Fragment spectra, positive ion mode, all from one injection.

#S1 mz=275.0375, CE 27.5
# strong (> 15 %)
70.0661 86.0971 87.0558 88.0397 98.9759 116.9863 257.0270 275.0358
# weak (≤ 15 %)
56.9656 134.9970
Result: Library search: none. No confident formula. Precursor loses H2O to 257.0270. Fragments with one fitting formula: 88.0397 C3H6NO2+.

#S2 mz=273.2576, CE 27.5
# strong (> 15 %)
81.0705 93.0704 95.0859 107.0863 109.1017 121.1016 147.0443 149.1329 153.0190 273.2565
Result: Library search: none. No confident formula. Fragments with one fitting formula: 149.1329 C11H17+, 121.1016 C9H13+, 109.1017 C8H13+, 107.0863 C8H11+, 95.0859 C7H11+, 93.0704 C7H9+, 81.0705 C6H9+.

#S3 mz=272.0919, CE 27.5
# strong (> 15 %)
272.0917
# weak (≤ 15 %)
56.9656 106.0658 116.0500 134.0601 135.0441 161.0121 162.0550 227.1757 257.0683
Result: Best ion formula, uncertain: C15H14NO4+. Confidence 0.86.
Peak formulas, by exact mass: 272.0917: C15H14NO4+ precursor | 257.0683: C14H11NO4+• | 162.0550: C9H8NO2+ loss of C6H6O2 | 135.0441: C8H7O2+ loss of C7H7NO2 | 134.0601: C8H8NO+ loss of C7H6O3 | 116.0500: C8H6N+ loss of C7H8O4 | 106.0658: C7H8N+ loss of C8H6O4

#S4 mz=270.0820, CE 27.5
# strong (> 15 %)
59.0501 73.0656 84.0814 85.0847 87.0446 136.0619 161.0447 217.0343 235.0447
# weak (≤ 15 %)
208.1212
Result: Best ion formula, uncertain: C8H16NO9+. Confidence 0.81.
Peak formulas, by exact mass: 235.0447: C8H11O8+ loss of H2O + NH3 | 217.0343: C8H9O7+ loss of 2 H2O + NH3 | 161.0447: C6H9O5+ loss of C2H7NO4 | 87.0446: C4H7O2+ loss of C4H9NO7 | 73.0656: C4H9O+ loss of C4H7NO8 | 59.0501: C3H7O+

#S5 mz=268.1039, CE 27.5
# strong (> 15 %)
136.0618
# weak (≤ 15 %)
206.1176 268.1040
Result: Tentatively Adenosine, Nc1ncnc2c1ncn2C1OC(CO)C(O)C1O or a related isomer (C10H13N5O4, [M+H]+). Confidence 0.52.
Peak formulas, by exact mass: 268.1040: C10H14N5O4+ precursor | 136.0618: C5H6N5+ loss of C5H8O4
Possible structures for C10H13N5O4 [M+H]+ (probability): 30% Adenosine, Nc1ncnc2c1ncn2C1OC(CO)C(O)C1O | 7% 2-(hydroxymethyl)-5-(2-imino-1H-purin-9-yl)oxolane-3,4-diol, N=c1nc2c(c[nH]1)ncn2C1OC(CO)C(O)C1O | 7% 2-(6-aminopurin-9-yl)-5-methoxyoxolane-3,4-diol, COC1OC(n2cnc3c(N)ncnc32)C(O)C1O | 56% something else

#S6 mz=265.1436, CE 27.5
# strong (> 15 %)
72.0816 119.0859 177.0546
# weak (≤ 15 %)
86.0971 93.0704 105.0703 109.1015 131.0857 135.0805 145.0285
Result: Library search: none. No confident formula. Precursor loses C6H10O4 to 119.0859. Fragments with one fitting formula: 135.0805 C9H11O+, 131.0857 C10H11+, 119.0859 C9H11+, 109.1015 C8H13+, 105.0703 C8H9+, 93.0704 C7H9+, 86.0971 C5H12N+.

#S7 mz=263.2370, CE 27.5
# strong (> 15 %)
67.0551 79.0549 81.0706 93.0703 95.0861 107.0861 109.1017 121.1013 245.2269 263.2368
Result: Composition C18H31O+; not identified further. Confidence 1.00.
Peak formulas, by exact mass: 263.2368: C18H31O+ precursor | 245.2269: C18H29+ loss of H2O | 121.1013: C9H13+ loss of C9H18O | 109.1017: C8H13+ loss of C10H18O | 107.0861: C8H11+ loss of C10H20O | 95.0861: C7H11+ loss of C11H20O | 93.0703: C7H9+ loss of C11H22O | 81.0706: C6H9+ loss of C12H22O | 79.0549: C6H7+ loss of C12H24O | 67.0551: C5H7+ loss of C13H24O

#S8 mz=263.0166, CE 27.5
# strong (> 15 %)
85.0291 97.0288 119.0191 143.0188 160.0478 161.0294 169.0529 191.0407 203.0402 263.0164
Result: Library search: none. No confident formula. Fragments with one fitting formula: 97.0288 C5H5O2+, 85.0291 C4H5O2+.

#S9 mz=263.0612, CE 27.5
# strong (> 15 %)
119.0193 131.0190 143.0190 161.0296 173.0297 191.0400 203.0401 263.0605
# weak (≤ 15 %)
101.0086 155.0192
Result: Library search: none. No confident formula. Precursor loses C2H4O2 to 203.0401, C5H8O4 to 131.0190.

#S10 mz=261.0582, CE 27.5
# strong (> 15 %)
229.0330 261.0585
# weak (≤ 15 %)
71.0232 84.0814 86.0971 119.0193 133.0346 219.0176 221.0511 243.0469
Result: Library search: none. No confident formula. Precursor loses CH4O to 229.0330.

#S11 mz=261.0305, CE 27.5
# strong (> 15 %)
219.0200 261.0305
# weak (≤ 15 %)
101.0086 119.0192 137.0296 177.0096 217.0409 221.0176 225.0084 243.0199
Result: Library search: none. Tentative formulas, best first: C12H6FN2O4+ (52% of fragment height); C10H10N2NaO3S+ (65% of fragment height); C5H14N2O6PS+ (61% of fragment height). Precursor loses H2O to 243.0199, C2H2O to 219.0200, CO2 to 217.0409.

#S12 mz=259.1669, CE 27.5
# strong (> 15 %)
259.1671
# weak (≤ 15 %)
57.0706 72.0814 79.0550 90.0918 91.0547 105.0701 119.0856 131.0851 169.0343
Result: Best ion formula, uncertain: C15H24NaO2+. Confidence 0.59.
Peak formulas, by exact mass: 259.1671: C15H24NaO2+ precursor | 131.0851: C10H11+ loss of C5H13NaO2 | 119.0856: C9H11+ loss of C6H13NaO2 | 105.0701: C8H9+ loss of C7H15NaO2 | 91.0547: C7H7+ loss of C8H17NaO2 | 79.0550: C6H7+ loss of C9H17NaO2 | 57.0706: C4H9+
Possible structures for C15H24O2 [M+Na]+ (probability): 19% 2,6-di-tert-butyl-4-methoxyphenol, COc1cc(C(C)(C)C)c(O)c(C(C)(C)C)c1 | 81% something else

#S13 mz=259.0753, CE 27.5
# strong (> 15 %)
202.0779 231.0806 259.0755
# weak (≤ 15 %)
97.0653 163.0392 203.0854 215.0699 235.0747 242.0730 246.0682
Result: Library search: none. Tentative formulas, best first: C18H11O2+ (73% of fragment height); C10H15N2O4S+ (91% of fragment height). Under C18H11O2+: main product ions: 231.0806 C17H11O+, 203.0854 C16H11+. Precursor loses CO to 231.0806.

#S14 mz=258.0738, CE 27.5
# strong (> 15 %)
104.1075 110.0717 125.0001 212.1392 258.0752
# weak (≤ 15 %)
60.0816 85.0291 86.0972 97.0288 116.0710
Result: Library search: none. Tentative formulas, best first: C7H17NO7P+ (46% of fragment height). Fragments with one fitting formula: 116.0710 C5H10NO2+, 110.0717 C5H8N3+, 104.1075 C5H14NO+, 97.0288 C5H5O2+, 86.0972 C5H12N+, 85.0291 C4H5O2+.

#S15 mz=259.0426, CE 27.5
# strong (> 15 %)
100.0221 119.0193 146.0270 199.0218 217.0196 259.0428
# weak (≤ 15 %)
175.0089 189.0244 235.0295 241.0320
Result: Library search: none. No confident formula. Precursor loses H2O to 241.0320, C2H4O2 to 199.0218.

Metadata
Species named by the depositors: Musa balbisiana
Mass spectrometer: Q Exactive
Study: Reference metabolome of Musa balbisiana, several tissues, redundant spectra removed
